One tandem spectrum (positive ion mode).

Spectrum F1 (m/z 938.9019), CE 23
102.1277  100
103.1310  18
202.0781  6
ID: Composition C59H118NO6+; not identified further. Class: Glycerolipids. What was isolated is the M+2 isotope of that ion. It comes off at 755 s.

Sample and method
Source: Homo sapiens
Mass spectrometer: Thermo Orbitrap Exploris 240
Time: 24 hours post infection
Material: cultured fibroblast cells
Strain: HFF-hTERT fibroblasts
Treatment: HCMV infection (TB40/E-GFP)
Sample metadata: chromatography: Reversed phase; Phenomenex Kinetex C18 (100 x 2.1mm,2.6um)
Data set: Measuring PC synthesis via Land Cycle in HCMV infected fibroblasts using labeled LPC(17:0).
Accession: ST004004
